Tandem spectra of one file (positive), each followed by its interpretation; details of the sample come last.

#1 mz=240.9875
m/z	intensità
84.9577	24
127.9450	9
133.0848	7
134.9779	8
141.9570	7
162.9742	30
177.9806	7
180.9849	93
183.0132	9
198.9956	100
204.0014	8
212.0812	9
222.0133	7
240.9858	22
Likely inorganic or metal-containing ion. Confidence 0.80. Retention 6.9 min.

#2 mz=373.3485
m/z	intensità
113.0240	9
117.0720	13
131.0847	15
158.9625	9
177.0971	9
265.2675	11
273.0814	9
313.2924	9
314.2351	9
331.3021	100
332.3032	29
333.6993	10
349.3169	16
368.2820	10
Neutral losses: C3H6 to 331.3021. Small ions: 131.0847 C10H11+, 113.0240 C5H5O3+. Retention 7.1 min.

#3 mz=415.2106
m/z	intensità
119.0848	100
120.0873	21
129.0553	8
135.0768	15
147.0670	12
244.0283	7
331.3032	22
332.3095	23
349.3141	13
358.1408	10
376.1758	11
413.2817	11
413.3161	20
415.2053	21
C24H31O6+; most likely C24H30O6 as [M+H]+. No structure assigned. Some main peaks are unassigned, so the spectrum may be mixed. Retention 7.4 min.

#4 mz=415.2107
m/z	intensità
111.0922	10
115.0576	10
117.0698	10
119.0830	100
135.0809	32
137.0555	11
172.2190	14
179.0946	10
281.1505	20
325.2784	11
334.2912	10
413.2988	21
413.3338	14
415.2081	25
Tentative composition C24H31O6+. Some main peaks are unassigned, so the spectrum may be mixed. Retention 7.4 min.

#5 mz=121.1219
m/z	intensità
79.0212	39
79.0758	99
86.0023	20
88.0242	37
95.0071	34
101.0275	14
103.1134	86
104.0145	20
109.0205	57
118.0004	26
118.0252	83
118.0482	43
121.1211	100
Neutral losses: C3H6 to 79.0758. Retention 6.9 min.

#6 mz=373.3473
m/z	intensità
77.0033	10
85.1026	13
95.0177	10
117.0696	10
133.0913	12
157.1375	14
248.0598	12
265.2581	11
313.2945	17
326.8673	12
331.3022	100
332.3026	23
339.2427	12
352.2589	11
Small ions: 117.0696 C9H9+. Retention 6.8 min.

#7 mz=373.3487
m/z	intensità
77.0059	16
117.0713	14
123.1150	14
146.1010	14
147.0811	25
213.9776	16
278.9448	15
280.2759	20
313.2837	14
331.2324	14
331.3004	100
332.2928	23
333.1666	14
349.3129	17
Neutral losses: C3H6 to 331.3004. Retention 6.7 min.

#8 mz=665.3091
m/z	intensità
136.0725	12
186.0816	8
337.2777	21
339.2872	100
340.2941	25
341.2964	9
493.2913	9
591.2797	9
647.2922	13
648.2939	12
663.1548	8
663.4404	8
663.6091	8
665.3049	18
Not annotated. Retention 6.6 min.

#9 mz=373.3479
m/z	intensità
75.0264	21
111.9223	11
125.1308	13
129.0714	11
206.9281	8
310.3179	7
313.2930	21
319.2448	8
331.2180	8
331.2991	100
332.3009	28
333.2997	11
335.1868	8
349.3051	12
Neutral losses: C3H6 to 331.2991. Small ions: 125.1308 C9H17+. Candidate ion formulas, none certain: C26H45O+ (23% of fragment height). Retention 7.0 min.

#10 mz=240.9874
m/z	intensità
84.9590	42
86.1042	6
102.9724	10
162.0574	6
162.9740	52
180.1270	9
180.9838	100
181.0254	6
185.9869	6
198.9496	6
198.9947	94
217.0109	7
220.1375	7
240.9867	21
Likely inorganic or metal-containing ion. Confidence 0.80. Retention 6.9 min.

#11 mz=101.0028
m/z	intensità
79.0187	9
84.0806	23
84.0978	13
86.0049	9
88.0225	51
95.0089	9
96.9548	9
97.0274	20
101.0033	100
Not annotated. Retention 7.2 min.

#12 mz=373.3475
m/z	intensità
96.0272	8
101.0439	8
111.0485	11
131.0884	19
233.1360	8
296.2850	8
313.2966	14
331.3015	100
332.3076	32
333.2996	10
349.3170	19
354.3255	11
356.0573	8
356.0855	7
Neutral losses: C3H6 to 331.3015. Retention 6.7 min.

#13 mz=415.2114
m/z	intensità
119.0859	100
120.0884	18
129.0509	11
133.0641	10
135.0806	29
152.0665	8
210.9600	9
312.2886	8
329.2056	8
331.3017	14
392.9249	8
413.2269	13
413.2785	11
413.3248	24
C24H31O6+; most likely C24H30O6 as [M+H]+. No structure assigned. Confidence 0.80. Retention 7.4 min.
Peaks:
135.0806: C9H11O+
133.0641: C9H9O+
119.0859: C9H11+

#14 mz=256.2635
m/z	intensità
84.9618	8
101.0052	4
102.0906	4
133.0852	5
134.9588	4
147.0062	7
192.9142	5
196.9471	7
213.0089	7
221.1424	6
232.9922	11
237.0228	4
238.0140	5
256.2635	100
Tentative composition C16H34NO+. This scan alone may not settle the call. Retention 6.5 min.

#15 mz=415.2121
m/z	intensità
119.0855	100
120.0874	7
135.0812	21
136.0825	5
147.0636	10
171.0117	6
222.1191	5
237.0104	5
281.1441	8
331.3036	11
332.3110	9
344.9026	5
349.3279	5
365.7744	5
C24H31O6+; most likely C24H30O6 as [M+H]+. No structure assigned. Confidence 0.80. Retention 6.8 min.
Peaks:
147.0636: C6H11O4+
119.0855: C9H11+

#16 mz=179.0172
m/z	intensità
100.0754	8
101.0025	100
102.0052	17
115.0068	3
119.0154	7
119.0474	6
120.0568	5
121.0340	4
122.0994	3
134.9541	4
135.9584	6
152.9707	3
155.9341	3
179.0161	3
The ion is C4H12NaO2S2+. This scan alone may not settle the call. Confidence 0.91. Retention 6.6 min.
Peaks:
179.0161: C4H12NaO2S2+ precursor
134.9541: CH4NaO2S2+ (C3H8 lost)
101.0025: C2H6NaOS+ (C2H6OS lost)

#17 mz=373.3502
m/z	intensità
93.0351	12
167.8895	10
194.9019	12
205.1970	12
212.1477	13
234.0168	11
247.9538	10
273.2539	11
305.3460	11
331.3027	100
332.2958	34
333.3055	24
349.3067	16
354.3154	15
Neutral losses: C3H6 to 331.3027. Retention 7.0 min.

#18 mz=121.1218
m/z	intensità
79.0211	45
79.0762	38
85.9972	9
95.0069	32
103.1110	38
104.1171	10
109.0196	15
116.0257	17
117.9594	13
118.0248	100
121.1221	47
Neutral losses: H2O to 103.1110. Small ions: 103.1110 C6H15O+. Retention 6.8 min.

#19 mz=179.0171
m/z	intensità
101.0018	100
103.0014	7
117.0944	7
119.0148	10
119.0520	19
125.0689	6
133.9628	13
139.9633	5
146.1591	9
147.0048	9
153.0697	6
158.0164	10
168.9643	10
Tentative composition C4H12NaO2S2+. This ion alone may not settle the call. Confidence 0.79. Retention 7.1 min.
Peaks:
101.0018: C2H6NaOS+ (C2H6OS lost)

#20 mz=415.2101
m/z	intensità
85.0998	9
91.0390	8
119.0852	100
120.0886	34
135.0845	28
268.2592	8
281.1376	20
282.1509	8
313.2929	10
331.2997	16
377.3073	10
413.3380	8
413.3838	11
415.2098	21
C24H31O6+; most likely C24H30O6 as [M+H]+. No structure assigned. Confidence 0.71. Retention 6.9 min.
Peaks:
415.2098: C24H31O6+ precursor
281.1376: C15H21O5+
119.0852: C9H11+
91.0390: C3H7O3+
85.0998: C6H13+

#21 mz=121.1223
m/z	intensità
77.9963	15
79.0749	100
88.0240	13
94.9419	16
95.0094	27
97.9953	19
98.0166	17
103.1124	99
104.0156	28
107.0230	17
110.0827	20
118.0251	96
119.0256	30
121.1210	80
Neutral losses: H2O to 103.1124, C3H6 to 79.0749. Small ions: 103.1124 C6H15O+. Retention 7.4 min.

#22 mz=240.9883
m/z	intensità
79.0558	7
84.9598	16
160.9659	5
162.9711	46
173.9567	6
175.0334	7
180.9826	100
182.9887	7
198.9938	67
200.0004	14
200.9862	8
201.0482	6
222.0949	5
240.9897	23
Likely inorganic or metal-containing ion. This scan alone may not settle the call. Confidence 0.78. Retention 6.9 min.

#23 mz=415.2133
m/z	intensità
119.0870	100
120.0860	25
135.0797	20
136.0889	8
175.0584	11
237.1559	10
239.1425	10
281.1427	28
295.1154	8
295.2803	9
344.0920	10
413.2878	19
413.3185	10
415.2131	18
Tentative composition C24H31O6+. This scan alone may not settle the call. Retention 6.9 min.

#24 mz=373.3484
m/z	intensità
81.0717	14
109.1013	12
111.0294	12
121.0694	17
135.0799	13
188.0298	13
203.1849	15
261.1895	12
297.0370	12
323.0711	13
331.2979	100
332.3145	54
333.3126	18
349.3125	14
Small ions: 109.1013 C8H13+. Retention 6.6 min.

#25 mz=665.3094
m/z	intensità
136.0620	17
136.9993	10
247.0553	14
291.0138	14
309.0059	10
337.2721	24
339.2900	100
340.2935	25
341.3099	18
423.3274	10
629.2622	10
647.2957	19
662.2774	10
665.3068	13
Neutral losses: H2O to 647.2957. Retention 7.2 min.

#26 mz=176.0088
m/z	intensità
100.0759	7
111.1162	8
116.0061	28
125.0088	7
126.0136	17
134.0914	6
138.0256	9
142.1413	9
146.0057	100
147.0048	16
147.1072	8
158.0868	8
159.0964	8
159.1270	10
No confident match or formula. Retention 6.7 min.

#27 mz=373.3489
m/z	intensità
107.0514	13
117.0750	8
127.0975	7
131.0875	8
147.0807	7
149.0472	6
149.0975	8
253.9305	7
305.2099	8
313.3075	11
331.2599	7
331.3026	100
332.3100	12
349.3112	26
Neutral losses: C3H6 to 331.3026. Retention 7.1 min.

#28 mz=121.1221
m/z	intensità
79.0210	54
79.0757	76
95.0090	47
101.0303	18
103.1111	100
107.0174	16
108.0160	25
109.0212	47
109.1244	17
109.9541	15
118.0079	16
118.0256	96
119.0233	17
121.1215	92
Neutral losses: H2O to 103.1111, C3H6 to 79.0757. Small ions: 103.1111 C6H15O+. Retention 7.4 min.

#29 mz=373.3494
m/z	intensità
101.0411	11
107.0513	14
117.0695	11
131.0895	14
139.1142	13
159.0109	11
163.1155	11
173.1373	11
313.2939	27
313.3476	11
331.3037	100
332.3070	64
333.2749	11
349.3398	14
Neutral losses: C3H6 to 331.3037. Small ions: 117.0695 C9H9+. Retention 7.1 min.

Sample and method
Acquired on: maXis
Run type: blank
Data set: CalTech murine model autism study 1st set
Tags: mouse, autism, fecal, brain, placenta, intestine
